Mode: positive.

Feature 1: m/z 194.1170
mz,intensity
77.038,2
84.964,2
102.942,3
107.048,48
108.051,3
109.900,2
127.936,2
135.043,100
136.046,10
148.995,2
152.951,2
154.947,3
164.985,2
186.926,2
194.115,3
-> The ion is C11H16NO2+. This scan alone may not settle the call. Retention time: 134 s.

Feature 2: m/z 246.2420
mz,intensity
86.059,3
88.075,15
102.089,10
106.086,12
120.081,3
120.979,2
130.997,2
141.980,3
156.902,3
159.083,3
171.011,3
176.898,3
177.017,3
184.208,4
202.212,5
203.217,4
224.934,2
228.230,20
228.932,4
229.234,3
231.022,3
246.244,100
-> Ion formula probably C14H32NO2+. Retention time: 218 s.

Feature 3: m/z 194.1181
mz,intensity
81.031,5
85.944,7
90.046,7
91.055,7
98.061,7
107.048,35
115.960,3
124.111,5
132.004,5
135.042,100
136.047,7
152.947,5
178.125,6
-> The ion is C11H16NO2+. This scan alone may not settle the call. Some main peaks are unassigned, so the spectrum may be mixed. Retention time: 278 s.

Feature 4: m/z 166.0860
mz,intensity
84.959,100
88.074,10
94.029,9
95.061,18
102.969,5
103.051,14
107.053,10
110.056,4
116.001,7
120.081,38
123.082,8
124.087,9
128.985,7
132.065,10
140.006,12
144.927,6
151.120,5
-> The ion is C9H12NO2+. This scan alone may not settle the call. Some main peaks are unassigned, so the spectrum may be mixed. Retention time: 314 s.

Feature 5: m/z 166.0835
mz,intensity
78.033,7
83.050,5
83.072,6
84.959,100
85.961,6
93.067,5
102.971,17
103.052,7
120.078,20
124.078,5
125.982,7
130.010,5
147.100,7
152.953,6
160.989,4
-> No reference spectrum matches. Formula: undetermined. Neutral losses: CH2O2 to 120.078. Small ions: 83.050 C5H7O+. Retention time: 285 s.

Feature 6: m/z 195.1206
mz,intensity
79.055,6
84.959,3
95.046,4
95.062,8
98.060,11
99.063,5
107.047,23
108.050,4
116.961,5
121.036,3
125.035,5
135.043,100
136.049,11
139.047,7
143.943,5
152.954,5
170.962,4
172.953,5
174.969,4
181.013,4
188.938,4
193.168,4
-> The ion is C11H16NO2+. What was isolated is the M+1 isotope of that ion. Retention time: 222 s.

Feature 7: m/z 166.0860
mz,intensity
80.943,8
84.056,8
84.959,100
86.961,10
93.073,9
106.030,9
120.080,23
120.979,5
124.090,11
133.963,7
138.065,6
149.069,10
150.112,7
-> Ion formula probably C9H12NO2+. Some main peaks are unassigned, so the spectrum may be mixed. Retention time: 231 s.

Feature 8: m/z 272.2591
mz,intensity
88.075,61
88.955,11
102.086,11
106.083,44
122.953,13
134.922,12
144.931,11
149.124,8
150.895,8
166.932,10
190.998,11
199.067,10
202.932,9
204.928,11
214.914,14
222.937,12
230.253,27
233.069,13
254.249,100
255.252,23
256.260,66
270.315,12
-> Ion C16H34NO2+, likely [M+H]+ of C16H33NO2; structure open. Some main peaks are unassigned, so the spectrum may be mixed. Retention time: 271 s.

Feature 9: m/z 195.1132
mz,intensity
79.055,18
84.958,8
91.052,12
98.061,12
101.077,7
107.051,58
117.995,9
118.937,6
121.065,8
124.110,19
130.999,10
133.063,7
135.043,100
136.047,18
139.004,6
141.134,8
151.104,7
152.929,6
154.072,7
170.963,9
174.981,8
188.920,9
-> The ion is C10H15N2O2+. This scan alone may not settle the call. Retention time: 220 s.

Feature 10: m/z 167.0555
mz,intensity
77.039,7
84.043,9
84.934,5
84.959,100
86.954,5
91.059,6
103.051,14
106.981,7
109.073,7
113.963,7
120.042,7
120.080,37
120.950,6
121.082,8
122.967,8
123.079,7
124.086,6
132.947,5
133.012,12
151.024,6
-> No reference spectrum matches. Formula: undetermined. Retention time: 176 s.

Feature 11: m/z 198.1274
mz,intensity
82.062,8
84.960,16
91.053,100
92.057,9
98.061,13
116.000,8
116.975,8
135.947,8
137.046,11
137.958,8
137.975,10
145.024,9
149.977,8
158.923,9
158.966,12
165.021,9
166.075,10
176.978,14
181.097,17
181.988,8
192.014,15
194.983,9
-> The ion is C14H16N+. Retention time: 157 s.

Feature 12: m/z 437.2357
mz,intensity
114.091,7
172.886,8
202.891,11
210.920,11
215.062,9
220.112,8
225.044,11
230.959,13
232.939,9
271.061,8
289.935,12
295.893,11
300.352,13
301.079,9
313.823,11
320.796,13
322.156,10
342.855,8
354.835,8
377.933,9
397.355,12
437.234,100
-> Ion formula probably C19H34N4NaO6+. Another ion of the same compound would help confirm this. Some main peaks are unassigned, so the spectrum may be mixed. Retention time: 153 s.

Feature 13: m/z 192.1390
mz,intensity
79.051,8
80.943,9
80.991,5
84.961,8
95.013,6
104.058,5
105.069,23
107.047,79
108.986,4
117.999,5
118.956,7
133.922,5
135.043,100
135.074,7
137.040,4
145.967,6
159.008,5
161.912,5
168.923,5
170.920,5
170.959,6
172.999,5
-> Ion formula probably C12H18NO+. This scan alone may not settle the call. Some main peaks are unassigned, so the spectrum may be mixed. Retention time: 140 s.

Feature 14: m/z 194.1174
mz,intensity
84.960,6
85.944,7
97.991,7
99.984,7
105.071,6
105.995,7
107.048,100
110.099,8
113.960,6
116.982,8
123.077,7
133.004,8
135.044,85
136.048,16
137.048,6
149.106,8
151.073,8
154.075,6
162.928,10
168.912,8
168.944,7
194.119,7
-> The ion is C11H16NO2+. This scan alone may not settle the call. Retention time: 232 s.

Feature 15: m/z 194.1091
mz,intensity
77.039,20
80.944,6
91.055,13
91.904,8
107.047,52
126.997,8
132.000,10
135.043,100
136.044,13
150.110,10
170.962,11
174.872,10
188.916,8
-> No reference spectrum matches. Formula: undetermined. Retention time: 229 s.

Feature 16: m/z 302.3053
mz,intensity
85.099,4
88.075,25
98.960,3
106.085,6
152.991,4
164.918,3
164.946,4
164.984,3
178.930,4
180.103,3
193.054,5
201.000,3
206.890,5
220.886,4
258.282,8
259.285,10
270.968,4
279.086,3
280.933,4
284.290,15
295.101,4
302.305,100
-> The ion is C18H40NO2+. Retention time: 308 s.

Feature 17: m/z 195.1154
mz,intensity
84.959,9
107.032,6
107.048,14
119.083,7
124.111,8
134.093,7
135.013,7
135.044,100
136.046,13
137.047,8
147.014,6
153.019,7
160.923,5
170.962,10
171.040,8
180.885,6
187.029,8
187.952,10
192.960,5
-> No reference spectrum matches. Formula: undetermined. Retention time: 218 s.

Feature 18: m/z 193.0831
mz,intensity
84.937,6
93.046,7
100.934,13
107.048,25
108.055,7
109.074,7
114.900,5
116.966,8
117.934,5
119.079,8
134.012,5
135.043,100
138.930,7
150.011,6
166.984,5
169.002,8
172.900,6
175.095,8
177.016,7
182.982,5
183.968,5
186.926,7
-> Ion formula probably C9H14NaO3+. This scan alone may not settle the call. Retention time: 149 s.

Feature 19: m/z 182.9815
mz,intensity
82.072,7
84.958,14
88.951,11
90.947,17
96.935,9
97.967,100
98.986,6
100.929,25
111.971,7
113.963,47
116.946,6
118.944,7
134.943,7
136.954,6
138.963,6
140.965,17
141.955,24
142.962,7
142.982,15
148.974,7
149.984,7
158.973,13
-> Likely inorganic or metal-containing ion. (p = 0.65). Retention time: 121 s.

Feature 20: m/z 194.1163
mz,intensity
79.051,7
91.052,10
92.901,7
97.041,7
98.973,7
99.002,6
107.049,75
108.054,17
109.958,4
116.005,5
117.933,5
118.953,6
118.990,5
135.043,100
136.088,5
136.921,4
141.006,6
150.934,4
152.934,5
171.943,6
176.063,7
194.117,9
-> Ion formula probably C11H16NO2+. This scan alone may not settle the call. (p = 0.86). Retention time: 162 s.
Possible structures (probability): (4-carboxyphenyl)methyl-trimethylazanium, C[N+](C)(C)Cc1ccc(C(=O)O)cc1 as [M]+, p=11%; 2-phenyl-2-(trimethylazaniumyl)acetate, C[N+](C)(C)C(C(=O)[O-])c1ccccc1 as [M+H]+, p=3%; C[N+](C)(C)CC(=O)c1ccc(O)cc1 as [M]+ (in silico), p=3%; none of these, p=83%
Peak formulas, by exact mass: 194.117 = C11H16NO2+ precursor; 135.043 = C8H7O2+ (C3H9N lost); 107.049 = C7H7O+ (C4H9NO lost)

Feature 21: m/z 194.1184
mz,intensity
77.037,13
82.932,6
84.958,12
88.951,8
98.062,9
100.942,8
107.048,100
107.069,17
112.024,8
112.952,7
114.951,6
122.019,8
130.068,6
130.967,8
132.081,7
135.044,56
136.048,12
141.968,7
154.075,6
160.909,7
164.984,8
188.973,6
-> Ion formula probably C11H16NO2+. Retention time: 104 s.

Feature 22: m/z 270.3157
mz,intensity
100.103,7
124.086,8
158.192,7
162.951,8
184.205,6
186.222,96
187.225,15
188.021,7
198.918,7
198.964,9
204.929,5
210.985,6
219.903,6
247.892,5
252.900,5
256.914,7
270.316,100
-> The ion is C18H40N+. Class: Organonitrogen compounds. This scan alone may not settle the call. (p = 0.98). Retention time: 313 s.
Peak formulas, by exact mass: 270.316 = C18H40N+ precursor; 186.222 = C12H28N+ (C6H12 lost); 184.205 = C12H26N+ (C6H14 lost)

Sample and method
MS platform: maXis
This injection: method: polar C18 reverse phase, positive ESI, maXis Q-ToF; run type: blank
Title: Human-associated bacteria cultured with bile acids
